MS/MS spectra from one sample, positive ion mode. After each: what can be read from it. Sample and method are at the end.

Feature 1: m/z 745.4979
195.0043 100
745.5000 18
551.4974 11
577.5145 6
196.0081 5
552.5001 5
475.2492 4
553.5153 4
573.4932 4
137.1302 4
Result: C38H75NaO10P+; most likely C38H75O10P as [M+Na]+. No structure assigned. Estimated probability 0.84. Observed at 12.8 min.

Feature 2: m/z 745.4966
195.0028 100 C3H9NaO6P+
551.5028 13
745.5001 12 C38H75NaO10P+ (precursor)
176.9926 9 C3H7NaO5P+
687.1268 8
553.5030 6
343.2227 6
137.1339 5 C10H17+
552.5074 5
607.3879 4
Result: Best ion formula, uncertain: C38H75NaO10P+. Observed at 12.3 min.

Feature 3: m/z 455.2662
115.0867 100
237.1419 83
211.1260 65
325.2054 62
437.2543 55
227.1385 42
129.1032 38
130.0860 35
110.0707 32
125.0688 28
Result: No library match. No formula scored well. Precursor loses H2O to 437.2543. Low-mass fragments fit 115.0867 C5H11N2O+. Observed at 5.2 min.

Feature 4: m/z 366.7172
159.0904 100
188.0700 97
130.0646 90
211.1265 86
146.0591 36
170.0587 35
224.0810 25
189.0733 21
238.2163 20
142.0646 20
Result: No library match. No formula scored well. Observed at 5.0 min.

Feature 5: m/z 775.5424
603.5327 100
604.5343 37
195.0043 23 C5H8O6P+
265.2537 16 C18H33O+
111.0778 12
605.5380 11
339.2887 11 C21H39O3+
176.9918 9
266.2564 9
772.5045 9
Result: Best ion formula, uncertain: C42H80O10P+. Observed at 8.3 min.

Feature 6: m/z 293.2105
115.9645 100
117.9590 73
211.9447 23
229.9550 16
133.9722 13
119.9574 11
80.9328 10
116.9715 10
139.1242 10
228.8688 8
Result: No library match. No formula scored well. Observed at 11.9 min.

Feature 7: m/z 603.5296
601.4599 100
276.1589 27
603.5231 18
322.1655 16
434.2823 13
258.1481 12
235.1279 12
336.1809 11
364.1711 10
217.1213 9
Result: Best ion formula, uncertain: C39H71O4+. This scan alone may not settle the call. Some main peaks are unassigned, so the spectrum may be mixed. Observed at 9.6 min.

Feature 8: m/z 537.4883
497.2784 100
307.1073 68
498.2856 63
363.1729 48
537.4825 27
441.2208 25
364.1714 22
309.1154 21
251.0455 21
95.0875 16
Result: Best ion formula, uncertain: C34H65O4+. This scan alone may not settle the call. Some main peaks are unassigned, so the spectrum may be mixed. Observed at 8.2 min.

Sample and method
Source given for the study: environmental samples
Mass spectrometer: maXis
Preparation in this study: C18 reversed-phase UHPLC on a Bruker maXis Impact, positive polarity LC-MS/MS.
Setting: cave
Material: bacterial isolate
Title: Cave Bacteria Metabolic Profiling
Accession: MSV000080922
